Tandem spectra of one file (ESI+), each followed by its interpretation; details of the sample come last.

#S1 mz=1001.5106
1. [70.0660,0.558] "C4H8N+"
2. [120.0814,0.116] "C8H10N+"
3. [136.0760,0.144] "C8H10NO+"
4. [155.0818,0.383] "C7H11N2O2+"
5. [183.1497,0.375] "C10H19N2O+"
6. [230.1141,0.255] "C9H16N3O4+"
7. [233.1287,0.092] "C13H17N2O2+"
8. [240.1712,0.093] "C12H22N3O2+"
9. [252.1349,0.130] "C12H18N3O3+"
10. [337.2242,0.221]
11. [365.2188,0.144]
12. [594.3262,0.341]
13. [772.4035,0.161]
14. [1001.5104,1.000] "C50H69N10O12+ precursor"
Annotation: Tentatively CCC(C)C(NC(=O)C1CCCN1C(=O)CNC(=O)C1CCCN1C(=O)C(Cc1ccccc1)NC(=O)C1CCCN1C(=O)C(N)Cc1ccc(O)cc1)C(=O)N1CCCC1C(=O)NC(CC(N)=O)C(=O)O or a related isomer (C50H68N10O12, [M+H]+). Retention time: 560 s.
Candidates for C50H68N10O12 [M+H]+, with the chance of each: CCC(C)C(NC(=O)C1CCCN1C(=O)CNC(=O)C1CCCN1C(=O)C(Cc1ccccc1)NC(=O)C1CCCN1C(=O)C(N)Cc1ccc(O)cc1)C(=O)N1CCCC1C(=O)NC(CC(N)=O)C(=O)O (41%); none of these (59%)

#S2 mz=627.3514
1. [70.0660,0.842] "C4H8N+"
2. [120.0813,0.051] "C8H10N+"
3. [127.0871,0.172] "C6H11N2O+"
4. [155.0819,0.388] "C7H11N2O2+"
5. [183.1498,0.059] "C10H19N2O+"
6. [217.1342,0.212] "C13H17N2O+"
7. [229.1553,1.000] "C11H21N2O3+"
8. [245.1292,0.136] "C14H17N2O2+"
9. [252.1349,0.047] "C12H18N3O3+"
10. [286.1768,0.250] "C13H24N3O4+"
11. [337.2240,0.076]
12. [383.2298,0.899] "C18H31N4O5+"
13. [530.2986,0.050] "C27H40N5O6+"
14. [627.3522,0.182] "C32H47N6O7+ precursor"
Annotation: Tentatively Isoleucine, L-prolyl-phenylalanyl-prolylglycyl-prolyl-, CCC(C)C(NC(=O)C1CCCN1C(=O)CNC(=O)C1CCCN1C(=O)C(Cc1ccccc1)NC(=O)C1CCCN1)C(=O)O or a related isomer (C32H46N6O7, [M+H]+). Class: Polypeptides. Retention time: 562 s.
Candidates for C32H46N6O7 [M+H]+, with the chance of each: Isoleucine, L-prolyl-phenylalanyl-prolylglycyl-prolyl-, CCC(C)C(NC(=O)C1CCCN1C(=O)CNC(=O)C1CCCN1C(=O)C(Cc1ccccc1)NC(=O)C1CCCN1)C(=O)O (54%); CC(C)CC(NC(=O)C1CCCN1C(=O)CNC(=O)C1CCCN1C(=O)C(Cc1ccccc1)NC(=O)C1CCCN1)C(=O)O (in silico) (3%); none of these (43%)

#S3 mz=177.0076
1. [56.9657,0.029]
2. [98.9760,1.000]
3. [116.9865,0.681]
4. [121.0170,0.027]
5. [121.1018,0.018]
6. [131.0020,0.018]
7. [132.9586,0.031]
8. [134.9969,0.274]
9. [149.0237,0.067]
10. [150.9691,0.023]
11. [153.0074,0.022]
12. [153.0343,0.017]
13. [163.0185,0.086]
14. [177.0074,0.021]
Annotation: Likely calcium adduct ion: CaC4H9O5+. Retention time: 567 s.

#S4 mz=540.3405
1. [70.0660,0.296] "C4H8N+"
2. [84.0816,0.200] "C5H10N+"
3. [86.0972,0.236] "C5H12N+"
4. [153.1391,0.369] "C9H17N2+"
5. [181.1342,0.321] "C10H17N2O+"
6. [183.1494,0.054] "C10H19N2O+"
7. [209.1290,1.000] "C11H17N2O2+"
8. [215.1396,0.069] "C10H19N2O3+"
9. [229.1550,0.047] "C11H21N2O3+"
10. [233.1503,0.070] "C10H21N2O4+"
11. [308.1974,0.524] "C16H26N3O3+"
12. [393.2868,0.055]
13. [421.2815,0.109] "C22H37N4O4+"
14. [540.3409,0.095] "C26H46N5O7+ precursor"
Annotation: Ion C26H46N5O7+, likely [M+H]+ of C26H45N5O7; structure open. Retention time: 565 s.
Candidates for C26H45N5O7 [M+H]+, with the chance of each: CCC(C)C(N)C(=O)N1CCCC1C(=O)N1CCCC1C(=O)NC(CC(C)C)C(=O)NC(C(=O)O)C(C)O (9%); CCC(C)C(N)C(=O)N1CCCC1C(=O)N1CCCC1C(=O)NC(C(=O)NC(C(=O)O)C(C)O)C(C)CC (in silico) (8%); CCC(NC(=O)C1CCCN1C(=O)C(N)C(C)C)C(=O)C(=O)NC(CC(C)C)C(=O)NC(C(=O)O)C(C)C (5%); none of these (78%)

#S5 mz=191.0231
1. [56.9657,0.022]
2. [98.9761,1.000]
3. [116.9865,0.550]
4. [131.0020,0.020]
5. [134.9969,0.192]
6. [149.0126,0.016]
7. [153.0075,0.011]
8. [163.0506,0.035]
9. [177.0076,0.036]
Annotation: Likely calcium adduct ion: CaC5H11O5+. Retention time: 562 s.

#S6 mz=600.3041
1. [70.0660,0.589] "C4H8N+"
2. [84.0815,0.237] "C5H10N+"
3. [86.0972,0.051] "C5H12N+"
4. [132.0813,0.702] "C9H10N+"
5. [153.1393,0.151] "C9H17N2+"
6. [181.1341,0.101] "C10H17N2O+"
7. [201.1393,1.000] "C13H17N2+"
8. [209.1291,0.159] "C11H17N2O2+"
9. [229.1340,0.573] "C14H17N2O+"
10. [257.1292,0.722] "C15H17N2O2+"
11. [263.1398,0.271] "C14H19N2O3+"
12. [338.1711,0.050]
13. [356.1826,0.138] "C16H26N3O6+"
14. [600.3038,0.133] "C30H42N5O8+ precursor"
Annotation: Ion C30H42N5O8+, likely [M+H]+ of C30H41N5O8; structure open. Retention time: 563 s.

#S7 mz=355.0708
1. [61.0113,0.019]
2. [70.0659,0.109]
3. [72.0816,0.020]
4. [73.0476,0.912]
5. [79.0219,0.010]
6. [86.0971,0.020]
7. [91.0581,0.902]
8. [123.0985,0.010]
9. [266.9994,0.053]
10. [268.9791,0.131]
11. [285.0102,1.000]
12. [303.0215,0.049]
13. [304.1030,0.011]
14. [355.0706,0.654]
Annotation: Reads as siloxane background ion. Retention time: 568 s.

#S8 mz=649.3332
1. [70.0661,0.070] "C4H8N+"
2. [82.0658,0.034] "C5H8N+"
3. [129.1027,0.050] "C6H13N2O+"
4. [200.0432,0.036] "C8H7N3NaO2+"
5. [233.8537,0.038]
6. [258.1238,0.057]
7. [262.7383,0.039]
8. [292.1272,0.052]
9. [405.7181,0.039]
10. [439.1965,0.208]
11. [530.9770,0.038]
12. [536.2498,0.562] "C26H35N5NaO6+"
13. [560.4553,0.035]
14. [649.3332,1.000] "C32H46N6NaO7+ precursor"
Annotation: Tentatively Isoleucine, L-prolyl-phenylalanyl-prolylglycyl-prolyl-, CCC(C)C(NC(=O)C1CCCN1C(=O)CNC(=O)C1CCCN1C(=O)C(Cc1ccccc1)NC(=O)C1CCCN1)C(=O)O or a related isomer (C32H46N6O7, [M+Na]+). Class: Polypeptides. Another ion of the same compound would help confirm this. Retention time: 566 s.

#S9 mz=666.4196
1. [70.0660,1.000] "C4H8N+"
2. [86.0972,0.392] "C5H12N+"
3. [87.0560,0.198] "C3H7N2O+"
4. [167.0815,0.081] "C8H11N2O2+"
5. [183.1498,0.741] "C10H19N2O+"
6. [184.1084,0.093] "C8H14N3O2+"
7. [195.0771,0.123] "C9H11N2O3+"
8. [211.1445,0.510] "C11H19N2O2+"
9. [212.1035,0.492] "C9H14N3O3+"
10. [308.1609,0.090] "C15H22N3O4+"
11. [325.1876,0.227]
12. [342.2394,0.232] "C17H32N3O4+"
13. [422.2384,0.050]
14. [666.4192,0.303] "C32H56N7O8+ precursor"
Annotation: Best ion formula, uncertain: C32H56N7O8+. Retention time: 561 s.

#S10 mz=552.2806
1. [70.0660,0.234] "C4H8N+"
2. [86.0972,0.099] "C5H12N+"
3. [183.1496,0.080] "C10H19N2O+"
4. [195.0748,0.025] "C7H12N2NaO3+"
5. [211.1446,0.137] "C11H19N2O2+"
6. [229.1553,0.316] "C11H21N2O3+"
7. [296.1374,0.074]
8. [324.1328,0.030] "C16H19N3NaO3+"
9. [324.2291,0.057] "C17H30N3O3+"
10. [342.1433,0.130] "C16H21N3NaO4+"
11. [342.2391,0.033]
12. [438.2127,0.015]
13. [439.1961,0.428] "C21H28N4NaO5+"
14. [552.2807,1.000] "C27H39N5NaO6+ precursor"
Annotation: Best ion formula, uncertain: C27H39N5NaO6+. Retention time: 568 s.

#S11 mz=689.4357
1. [70.0660,0.631] "C4H8N+"
2. [86.0972,0.074] "C5H12N+"
3. [110.0719,0.542] "C5H8N3+"
4. [138.0668,0.077] "C6H8N3O+"
5. [178.1345,0.125] "C10H16N3+"
6. [183.1496,0.115] "C10H19N2O+"
7. [211.1447,0.065] "C11H19N2O2+"
8. [223.1561,0.396] "C11H19N4O+"
9. [229.1552,1.000] "C11H21N2O3+"
10. [251.1508,0.428]
11. [439.2932,0.150]
12. [461.2885,0.062] "C23H37N6O4+"
13. [658.0568,0.041]
14. [689.4363,0.194] "C34H57N8O7+ precursor"
Annotation: Tentatively CC(C)CC(NC(=O)C1CCCN1C(=O)C(CC(C)C)NC(=O)C1CCCN1C(=O)C(CC(C)C)NC(=O)C(N)Cc1cnc[nH]1)C(=O)O or a related isomer (C34H56N8O7, [M+H]+). Retention time: 565 s.
Candidates for C34H56N8O7 [M+H]+, with the chance of each: CC(C)CC(NC(=O)C1CCCN1C(=O)C(CC(C)C)NC(=O)C1CCCN1C(=O)C(CC(C)C)NC(=O)C(N)Cc1cnc[nH]1)C(=O)O (31%); CC(C)CC(N)C(=O)NC(Cc1cnc[nH]1)C(=O)NC(CC(C)C)C(=O)N1CCCC1C(=O)NC(CC(C)C)C(=O)N1CCCC1C(=O)O (4%); none of these (65%)

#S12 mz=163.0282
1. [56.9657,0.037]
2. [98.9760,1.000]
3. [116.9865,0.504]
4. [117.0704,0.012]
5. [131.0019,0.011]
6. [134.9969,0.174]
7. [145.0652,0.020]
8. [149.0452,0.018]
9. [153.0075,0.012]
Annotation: Reads as inorganic or metal-containing ion. Retention time: 567 s.

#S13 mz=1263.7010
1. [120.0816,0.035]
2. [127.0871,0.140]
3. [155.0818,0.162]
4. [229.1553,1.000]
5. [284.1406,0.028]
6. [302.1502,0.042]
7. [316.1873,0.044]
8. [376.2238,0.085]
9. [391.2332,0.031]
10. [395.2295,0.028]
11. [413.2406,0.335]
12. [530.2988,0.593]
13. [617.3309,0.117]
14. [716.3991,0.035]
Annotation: Low-mass fragments fit 155.0818 C7H11N2O2+, 127.0871 C6H11N2O+. No confident formula. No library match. Retention time: 565 s.

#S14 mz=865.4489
1. [70.0660,1.000] "C4H8N+"
2. [86.0972,0.151] "C5H12N+"
3. [173.1295,0.055] "C8H17N2O2+"
4. [181.0979,0.132]
5. [199.1083,0.051]
6. [268.1658,0.144] "C13H22N3O3+"
7. [278.1509,0.552] "C14H20N3O3+"
8. [296.1606,0.233]
9. [377.2199,0.067]
10. [391.2348,0.127]
11. [395.2300,0.056]
12. [419.2296,0.065]
13. [544.2809,0.304]
14. [599.3226,0.177]
Annotation: Best ion formula, uncertain: C40H65N8O11S+. Retention time: 566 s.

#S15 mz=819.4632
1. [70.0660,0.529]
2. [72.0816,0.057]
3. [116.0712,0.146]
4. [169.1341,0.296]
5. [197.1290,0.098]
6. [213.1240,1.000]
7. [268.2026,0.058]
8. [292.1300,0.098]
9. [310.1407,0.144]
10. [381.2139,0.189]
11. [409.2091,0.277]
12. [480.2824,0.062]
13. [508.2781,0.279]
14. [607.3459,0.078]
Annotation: Low-mass fragments fit 169.1341 C9H17N2O+, 116.0712 C5H10NO2+. No confident formula. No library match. Retention time: 563 s.

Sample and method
Organism: Pseudomonas fluorescens
MS platform: Q Exactive
Preparation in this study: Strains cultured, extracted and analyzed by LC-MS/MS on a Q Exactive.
Strain: PgKB31
Data set: Tiny Earth JGI strains Batch 1
